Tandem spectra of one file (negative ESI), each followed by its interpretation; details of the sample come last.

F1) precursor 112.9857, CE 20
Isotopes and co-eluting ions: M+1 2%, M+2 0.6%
{"data": [[44.9978,59],[68.9955,100,"CF3- (loss of CO2)"],[112.9853,3,"precursor"]]}
What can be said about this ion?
[M-H]- of C2HF3O2, probably Trifluoroacetic acid, O=C(O)C(F)(F)F. Class: Carboxylic acids and derivatives. Estimated probability 0.81. Retention time: 1.5 min.
Possible structures for C2HF3O2 [M-H]- (probability): Trifluoroacetic acid, O=C(O)C(F)(F)F (81%); not listed (19%)

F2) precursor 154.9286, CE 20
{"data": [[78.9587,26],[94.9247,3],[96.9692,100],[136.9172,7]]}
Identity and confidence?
Likely inorganic or metal-containing ion. Estimated probability 0.80. Retention time: 1.5 min.

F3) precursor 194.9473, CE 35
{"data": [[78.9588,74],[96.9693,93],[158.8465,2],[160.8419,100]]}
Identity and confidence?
Likely inorganic or metal-containing ion. Estimated probability 0.80. Retention time: 1.5 min.

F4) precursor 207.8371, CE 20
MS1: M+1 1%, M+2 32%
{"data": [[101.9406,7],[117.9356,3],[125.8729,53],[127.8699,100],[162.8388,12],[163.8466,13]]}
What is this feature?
Likely inorganic or metal-containing ion. Estimated probability 0.80. Retention time: 1.4 min.

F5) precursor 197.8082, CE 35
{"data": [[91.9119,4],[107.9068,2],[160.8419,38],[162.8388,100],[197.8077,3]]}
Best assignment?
Likely inorganic or metal-containing ion. Estimated probability 0.80. Retention time: 1.5 min.

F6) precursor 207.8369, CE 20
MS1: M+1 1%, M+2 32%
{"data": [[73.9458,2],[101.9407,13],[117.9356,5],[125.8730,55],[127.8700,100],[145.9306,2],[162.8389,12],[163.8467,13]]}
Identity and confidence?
Likely inorganic or metal-containing ion. Estimated probability 0.80. Retention time: 1.5 min.

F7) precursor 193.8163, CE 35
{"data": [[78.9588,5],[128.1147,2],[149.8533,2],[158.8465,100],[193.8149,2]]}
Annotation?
Likely inorganic or metal-containing ion. Estimated probability 0.65. Retention time: 1.5 min.

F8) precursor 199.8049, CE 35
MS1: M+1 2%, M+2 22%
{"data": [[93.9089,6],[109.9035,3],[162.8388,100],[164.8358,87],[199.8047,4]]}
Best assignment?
Likely inorganic or metal-containing ion. Estimated probability 0.80. Retention time: 1.5 min.

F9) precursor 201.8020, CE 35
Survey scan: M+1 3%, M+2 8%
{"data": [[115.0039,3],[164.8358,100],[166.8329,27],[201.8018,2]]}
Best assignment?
Likely inorganic or metal-containing ion. Estimated probability 0.80. Retention time: 1.5 min.

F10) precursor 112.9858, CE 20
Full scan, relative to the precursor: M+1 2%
{"data": [[44.9979,35],[68.9955,100,"CF3- (loss of CO2)"],[112.9852,3,"precursor"]]}
What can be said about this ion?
[M-H]- of C2HF3O2, probably Trifluoroacetic acid, O=C(O)C(F)(F)F. Class: Carboxylic acids and derivatives. Estimated probability 0.81. Retention time: 1.4 min.
Possible structures for C2HF3O2 [M-H]- (probability): Trifluoroacetic acid, O=C(O)C(F)(F)F (81%); not listed (19%)

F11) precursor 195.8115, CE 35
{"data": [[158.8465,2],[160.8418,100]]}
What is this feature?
Likely inorganic or metal-containing ion. Estimated probability 0.80. Retention time: 1.5 min.

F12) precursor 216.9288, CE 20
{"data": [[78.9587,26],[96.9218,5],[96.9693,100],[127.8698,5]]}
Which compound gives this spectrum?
Likely inorganic or metal-containing ion. Estimated probability 0.80. Retention time: 1.4 min.

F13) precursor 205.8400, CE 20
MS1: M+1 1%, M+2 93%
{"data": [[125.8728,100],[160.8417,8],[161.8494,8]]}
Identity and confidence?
Likely inorganic or metal-containing ion. Estimated probability 0.80. Retention time: 1.4 min.

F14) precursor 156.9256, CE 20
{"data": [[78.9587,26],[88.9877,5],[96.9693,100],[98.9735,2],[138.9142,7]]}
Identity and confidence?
Likely inorganic or metal-containing ion. Estimated probability 0.80. Retention time: 1.4 min.

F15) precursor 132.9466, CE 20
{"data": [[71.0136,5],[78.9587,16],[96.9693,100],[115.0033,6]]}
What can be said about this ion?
Precursor loses HCl to 96.9693. No formula scored well. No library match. Retention time: 1.4 min.

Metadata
Species: Homo sapiens
Instrument: Thermo Orbitrap Fusion Lumos Tribrid
Study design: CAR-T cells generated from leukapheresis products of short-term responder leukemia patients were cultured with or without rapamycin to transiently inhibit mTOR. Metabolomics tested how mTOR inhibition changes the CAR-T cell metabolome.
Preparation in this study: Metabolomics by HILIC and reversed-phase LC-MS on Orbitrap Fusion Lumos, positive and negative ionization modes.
Treatment: untreated control
Material: CAR-T cells
Health: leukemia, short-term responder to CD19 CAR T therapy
Method: reversed-phase negative mode
Data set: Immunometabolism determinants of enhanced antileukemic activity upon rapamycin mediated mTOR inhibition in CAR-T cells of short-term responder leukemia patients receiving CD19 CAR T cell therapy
